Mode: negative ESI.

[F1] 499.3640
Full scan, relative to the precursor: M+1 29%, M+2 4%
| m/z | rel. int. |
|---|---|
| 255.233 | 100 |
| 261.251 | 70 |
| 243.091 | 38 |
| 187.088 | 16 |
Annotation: Ion formula probably C28H51O7-. Some main peaks are unassigned, so the spectrum may be mixed. Observed at 105.0 min. Energy setting: 35.

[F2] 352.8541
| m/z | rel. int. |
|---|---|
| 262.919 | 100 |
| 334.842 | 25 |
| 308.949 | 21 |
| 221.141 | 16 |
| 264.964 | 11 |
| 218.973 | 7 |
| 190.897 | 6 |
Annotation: Reads as inorganic or metal-containing ion. Observed at 105.2 min. Energy setting: 35.

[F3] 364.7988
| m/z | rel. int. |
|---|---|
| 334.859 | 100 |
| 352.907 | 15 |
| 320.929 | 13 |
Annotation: Reads as inorganic or metal-containing ion. Observed at 105.3 min. Energy setting: 35.

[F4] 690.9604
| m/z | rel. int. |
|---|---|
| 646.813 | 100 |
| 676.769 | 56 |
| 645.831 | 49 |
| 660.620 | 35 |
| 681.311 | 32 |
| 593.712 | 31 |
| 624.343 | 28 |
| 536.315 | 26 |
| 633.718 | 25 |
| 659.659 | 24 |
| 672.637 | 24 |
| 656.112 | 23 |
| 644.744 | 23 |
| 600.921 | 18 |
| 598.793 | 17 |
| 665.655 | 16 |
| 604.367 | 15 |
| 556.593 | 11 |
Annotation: Reads as inorganic or metal-containing ion. The spectrum may be mixed. Observed at 105.3 min. Energy setting: 35.

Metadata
Listed for the study as a whole: Petroselinum crispum, blank sample
Mass spectrometer: LTQ-FT (Thermo Fisher Scientific)
Sample: tissue: shoot; organism: Petroselinum crispum; treatment: cultivation shelf grown, 34S labeled; cultivar: Paramount
Dataset: LC-MS analysis of parsley
